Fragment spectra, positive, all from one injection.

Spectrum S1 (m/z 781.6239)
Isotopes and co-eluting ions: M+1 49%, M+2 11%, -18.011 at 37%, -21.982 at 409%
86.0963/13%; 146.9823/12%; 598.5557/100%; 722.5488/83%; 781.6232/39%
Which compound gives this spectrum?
The ion is C43H87N2NaO6P+. Retention time: 11.3 min. Energy setting: 25.

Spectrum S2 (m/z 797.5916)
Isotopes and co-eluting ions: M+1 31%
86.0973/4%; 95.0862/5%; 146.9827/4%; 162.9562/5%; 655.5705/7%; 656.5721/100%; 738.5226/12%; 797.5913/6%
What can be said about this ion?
The ion is C45H83NO8P+. Class: Glycerophospholipids. The selected precursor is its M+1 isotope peak. (p = 0.94). Retention time: 11.4 min. Energy setting: 25.

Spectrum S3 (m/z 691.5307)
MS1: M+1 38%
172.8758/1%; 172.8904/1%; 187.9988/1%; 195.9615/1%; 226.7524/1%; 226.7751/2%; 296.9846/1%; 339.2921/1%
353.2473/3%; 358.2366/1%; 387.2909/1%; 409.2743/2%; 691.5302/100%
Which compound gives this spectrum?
Ion formula probably C43H72NaO5+. A better scan would help confirm this. Retention time: 11.4 min. Energy setting: 25.

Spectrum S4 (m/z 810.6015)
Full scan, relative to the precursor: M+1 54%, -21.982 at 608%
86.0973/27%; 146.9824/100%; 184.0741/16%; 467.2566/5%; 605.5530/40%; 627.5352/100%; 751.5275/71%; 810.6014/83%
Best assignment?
Likely the lipid PC 36:1 (C44H86NO8P, [M+Na]+). This ion alone may not settle the call. (p = 0.85). Retention time: 11.4 min. Energy setting: 25.
Peak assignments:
- 86.0973 C5H12N+
- 146.9824 C2H5NaO4P+
- 467.2566 C23H41NaO6P+
- 627.5352 C39H72NaO4+
- 810.6014 C44H86NNaO8P+ (precursor)

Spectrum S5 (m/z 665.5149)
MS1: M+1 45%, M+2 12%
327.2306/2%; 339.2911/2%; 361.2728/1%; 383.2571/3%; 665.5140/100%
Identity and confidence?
The ion is C41H70NaO5+. Retention time: 11.4 min. Energy setting: 25.

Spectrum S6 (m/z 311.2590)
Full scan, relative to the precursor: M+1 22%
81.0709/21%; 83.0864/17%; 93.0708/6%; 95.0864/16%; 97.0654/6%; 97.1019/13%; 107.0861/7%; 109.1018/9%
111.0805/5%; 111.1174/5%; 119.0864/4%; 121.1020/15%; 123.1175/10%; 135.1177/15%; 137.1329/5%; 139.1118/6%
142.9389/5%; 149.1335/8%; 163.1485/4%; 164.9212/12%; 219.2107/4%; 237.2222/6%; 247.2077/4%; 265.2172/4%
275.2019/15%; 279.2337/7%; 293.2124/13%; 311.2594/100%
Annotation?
Tentatively the lipid MG 16:1 (C19H36O4, [M+H-H2O]+). (p = 0.64). Retention time: 11.4 min. Energy setting: 25.
Peak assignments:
- 81.0709 C6H9+
- 83.0864 C6H11+
- 93.0708 C7H9+
- 95.0864 C7H11+
- 97.0654 C6H9O+
- 97.1019 C7H13+
- 107.0861 C8H11+
- 109.1018 C8H13+
- 111.0805 C7H11O+
- 111.1174 C8H15+
- 119.0864 C9H11+
- 123.1175 C9H15+
- 135.1177 C10H15+
- 137.1329 C10H17+
- 149.1335 C11H17+
- 163.1485 C12H19+
- 247.2077 C17H27O+ (loss of C2H8O2)
- 279.2337 C18H31O2+ (loss of CH4O)
- 311.2594 C19H35O3+ (precursor)

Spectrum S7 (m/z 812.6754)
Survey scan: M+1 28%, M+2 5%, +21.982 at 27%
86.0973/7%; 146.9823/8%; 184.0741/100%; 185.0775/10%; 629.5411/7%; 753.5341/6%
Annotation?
Likely the lipid SM 42:3;O2 (C47H91N2O6P, [M+H]+). The selected precursor is its M+1 isotope peak. (p = 0.84). Retention time: 11.4 min. Energy setting: 25.

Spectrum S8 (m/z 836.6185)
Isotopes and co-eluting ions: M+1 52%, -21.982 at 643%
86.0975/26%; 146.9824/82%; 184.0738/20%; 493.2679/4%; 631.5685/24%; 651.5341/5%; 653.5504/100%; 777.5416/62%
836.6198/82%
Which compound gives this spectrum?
The ion is C46H88NNaO8P+. This ion alone may not settle the call. Retention time: 11.4 min. Energy setting: 25.

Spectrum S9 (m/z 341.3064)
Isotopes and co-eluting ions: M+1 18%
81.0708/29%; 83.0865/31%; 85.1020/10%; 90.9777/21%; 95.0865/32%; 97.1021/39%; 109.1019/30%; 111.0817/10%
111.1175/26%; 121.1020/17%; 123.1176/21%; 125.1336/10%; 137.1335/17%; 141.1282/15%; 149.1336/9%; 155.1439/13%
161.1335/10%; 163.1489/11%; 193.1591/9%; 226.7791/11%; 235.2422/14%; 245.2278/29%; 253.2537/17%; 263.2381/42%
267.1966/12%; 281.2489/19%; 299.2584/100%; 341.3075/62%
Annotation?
C21H41O3+; most likely C21H40O3 as [M+H]+. No structure assigned. (p = 0.84). Retention time: 11.5 min. Energy setting: 25.
Peak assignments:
- 81.0708 C6H9+
- 83.0865 C6H11+
- 85.1020 C6H13+
- 95.0865 C7H11+
- 97.1021 C7H13+
- 109.1019 C8H13+
- 111.0817 C7H11O+
- 111.1175 C8H15+
- 123.1176 C9H15+
- 125.1336 C9H17+
- 137.1335 C10H17+
- 141.1282 C9H17O+
- 149.1336 C11H17+
- 155.1439 C10H19O+
- 161.1335 C12H17+
- 163.1489 C12H19+
- 245.2278 C18H29+ (loss of C3H12O3)
- 281.2489 C18H33O2+ (loss of C3H8O)
- 341.3075 C21H41O3+ (precursor)

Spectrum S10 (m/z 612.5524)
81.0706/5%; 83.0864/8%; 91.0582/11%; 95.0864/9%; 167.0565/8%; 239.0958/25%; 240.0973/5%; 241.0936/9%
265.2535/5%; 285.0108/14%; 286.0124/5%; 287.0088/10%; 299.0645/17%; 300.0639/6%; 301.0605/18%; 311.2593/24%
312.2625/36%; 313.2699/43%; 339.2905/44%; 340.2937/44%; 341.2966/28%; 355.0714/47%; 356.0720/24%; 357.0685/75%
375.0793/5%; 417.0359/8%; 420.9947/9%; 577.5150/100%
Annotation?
Low-mass fragments fit 95.0864 C7H11+, 83.0864 C6H11+, 81.0706 C6H9+. No confident formula. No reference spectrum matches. Retention time: 11.5 min. Energy setting: 25.

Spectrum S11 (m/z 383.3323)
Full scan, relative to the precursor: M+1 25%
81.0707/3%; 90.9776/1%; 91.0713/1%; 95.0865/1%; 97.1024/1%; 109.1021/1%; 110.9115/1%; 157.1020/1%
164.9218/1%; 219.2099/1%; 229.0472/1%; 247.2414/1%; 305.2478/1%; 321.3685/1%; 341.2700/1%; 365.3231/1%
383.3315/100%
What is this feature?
Losses from the precursor: H2O to 365.3231. Low-mass fragments fit 157.1020 C12H13+, 109.1021 C8H13+, 97.1024 C7H13+, 95.0865 C7H11+, 81.0707 C6H9+. No confident formula. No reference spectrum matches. Retention time: 11.5 min. Energy setting: 25.

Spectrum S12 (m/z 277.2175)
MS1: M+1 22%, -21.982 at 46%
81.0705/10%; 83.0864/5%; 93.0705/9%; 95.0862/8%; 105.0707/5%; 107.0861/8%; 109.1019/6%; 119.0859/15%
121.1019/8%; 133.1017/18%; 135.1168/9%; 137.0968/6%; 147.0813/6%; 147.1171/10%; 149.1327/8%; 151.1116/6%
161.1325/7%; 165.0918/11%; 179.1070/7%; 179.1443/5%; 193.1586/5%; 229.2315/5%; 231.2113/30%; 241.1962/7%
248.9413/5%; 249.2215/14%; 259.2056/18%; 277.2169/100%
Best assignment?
Losses from the precursor: 2 H2O to 241.1962. Low-mass fragments fit 133.1017 C10H13+, 119.0859 C9H11+, 109.1019 C8H13+, 107.0861 C8H11+, 105.0707 C8H9+, 95.0862 C7H11+, 93.0705 C7H9+, 83.0864 C6H11+, 81.0705 C6H9+. No confident formula. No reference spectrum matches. Retention time: 11.5 min. Energy setting: 25.

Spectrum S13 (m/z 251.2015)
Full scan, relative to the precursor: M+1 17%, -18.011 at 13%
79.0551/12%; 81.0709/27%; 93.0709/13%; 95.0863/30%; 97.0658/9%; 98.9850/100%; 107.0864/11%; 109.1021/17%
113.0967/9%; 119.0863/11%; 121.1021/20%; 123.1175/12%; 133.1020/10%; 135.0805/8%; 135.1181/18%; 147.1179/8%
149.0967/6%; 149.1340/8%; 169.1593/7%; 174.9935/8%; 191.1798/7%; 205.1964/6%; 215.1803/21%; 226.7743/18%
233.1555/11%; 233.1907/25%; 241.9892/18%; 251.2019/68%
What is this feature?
The ion is C16H27O2+. (p = 1.00). Retention time: 11.5 min. Energy setting: 25.
Peak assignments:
- 79.0551 C6H7+
- 81.0709 C6H9+
- 93.0709 C7H9+
- 95.0863 C7H11+
- 97.0658 C6H9O+
- 107.0864 C8H11+
- 109.1021 C8H13+
- 113.0967 C7H13O+
- 119.0863 C9H11+
- 123.1175 C9H15+
- 133.1020 C10H13+
- 135.1181 C10H15+
- 147.1179 C11H15+
- 149.0967 C10H13O+
- 149.1340 C11H17+
- 169.1593 C11H21O+ (loss of C5H6O)
- 205.1964 C15H25+ (loss of CH2O2)
- 215.1803 C16H23+ (loss of 2 H2O)
- 251.2019 C16H27O2+ (precursor)

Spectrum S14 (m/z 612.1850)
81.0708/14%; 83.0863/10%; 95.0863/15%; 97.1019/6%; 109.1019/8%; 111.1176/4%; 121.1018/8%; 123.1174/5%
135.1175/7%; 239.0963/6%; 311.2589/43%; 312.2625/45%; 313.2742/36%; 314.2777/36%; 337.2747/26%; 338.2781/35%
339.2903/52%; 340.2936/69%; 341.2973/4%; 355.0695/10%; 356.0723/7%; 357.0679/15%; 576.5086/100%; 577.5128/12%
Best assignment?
Low-mass fragments fit 135.1175 C10H15+, 123.1174 C9H15+, 109.1019 C8H13+, 97.1019 C7H13+, 95.0863 C7H11+, 83.0863 C6H11+, 81.0708 C6H9+. No confident formula. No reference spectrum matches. The spectrum may be mixed. Retention time: 11.5 min. Energy setting: 25.

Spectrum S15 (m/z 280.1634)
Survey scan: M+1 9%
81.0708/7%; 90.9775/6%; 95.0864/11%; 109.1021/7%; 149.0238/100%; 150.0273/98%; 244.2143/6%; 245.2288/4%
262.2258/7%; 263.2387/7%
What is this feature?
Tentatively 1-O-butyl 2-O-tert-butyl benzene-1,2-dicarboxylate, CCCCOC(=O)c1ccccc1C(=O)OC(C)(C)C or a related isomer (C16H22O4, [M+H]+). The selected precursor is its M+1 isotope peak. (p = 0.50). Retention time: 11.5 min. Energy setting: 25.

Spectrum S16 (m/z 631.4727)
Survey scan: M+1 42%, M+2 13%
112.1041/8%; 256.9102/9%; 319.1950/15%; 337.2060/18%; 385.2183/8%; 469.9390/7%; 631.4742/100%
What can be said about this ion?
The ion is C37H68KO5+. This ion alone may not settle the call. Retention time: 11.5 min. Energy setting: 25.

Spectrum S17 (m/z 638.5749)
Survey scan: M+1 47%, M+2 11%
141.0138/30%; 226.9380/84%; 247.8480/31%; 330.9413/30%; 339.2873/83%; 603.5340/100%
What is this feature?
Ion formula probably C39H76NO5+. Retention time: 11.5 min. Energy setting: 25.

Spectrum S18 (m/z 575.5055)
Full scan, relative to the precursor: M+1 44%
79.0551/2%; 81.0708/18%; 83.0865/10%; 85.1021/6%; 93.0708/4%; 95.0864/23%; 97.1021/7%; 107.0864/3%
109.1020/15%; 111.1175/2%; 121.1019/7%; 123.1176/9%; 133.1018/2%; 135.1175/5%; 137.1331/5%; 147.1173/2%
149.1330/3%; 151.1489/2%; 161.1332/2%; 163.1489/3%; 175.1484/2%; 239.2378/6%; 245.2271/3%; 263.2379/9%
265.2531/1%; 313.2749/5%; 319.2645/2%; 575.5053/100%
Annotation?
C37H67O4+; most likely C37H68O5 as [M+H-H2O]+. No structure assigned. (p = 0.91). Retention time: 11.5 min. Energy setting: 25.
Peak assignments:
- 79.0551 C6H7+
- 81.0708 C6H9+
- 83.0865 C6H11+
- 85.1021 C6H13+
- 93.0708 C7H9+
- 95.0864 C7H11+
- 97.1021 C7H13+
- 107.0864 C8H11+
- 109.1020 C8H13+
- 111.1175 C8H15+
- 123.1176 C9H15+
- 133.1018 C10H13+
- 135.1175 C10H15+
- 137.1331 C10H17+
- 147.1173 C11H15+
- 149.1330 C11H17+
- 151.1489 C11H19+
- 161.1332 C12H17+
- 163.1489 C12H19+
- 575.5053 C37H67O4+ (precursor)

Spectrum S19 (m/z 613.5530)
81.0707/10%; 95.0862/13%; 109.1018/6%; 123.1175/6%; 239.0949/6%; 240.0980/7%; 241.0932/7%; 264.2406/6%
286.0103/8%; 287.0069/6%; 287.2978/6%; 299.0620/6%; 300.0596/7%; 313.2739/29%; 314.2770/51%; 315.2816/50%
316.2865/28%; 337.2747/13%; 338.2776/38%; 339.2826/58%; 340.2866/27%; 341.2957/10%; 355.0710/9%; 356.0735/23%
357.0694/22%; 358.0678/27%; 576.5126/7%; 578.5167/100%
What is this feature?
Losses from the precursor: H2O + NH3 to 578.5167. Low-mass fragments fit 123.1175 C9H15+, 109.1018 C8H13+, 95.0862 C7H11+, 81.0707 C6H9+. No confident formula. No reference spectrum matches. Retention time: 11.5 min. Energy setting: 25.

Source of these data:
Species: Mus musculus
MS platform: Thermo Q Exactive Plus Orbitrap
Genotype: LBP overexpression knock-in (LBP KI/KI)
Treatment: high-fat diet
Time: 16 weeks
Material: liver
Method: positive mode, reversed phase C18
Sample: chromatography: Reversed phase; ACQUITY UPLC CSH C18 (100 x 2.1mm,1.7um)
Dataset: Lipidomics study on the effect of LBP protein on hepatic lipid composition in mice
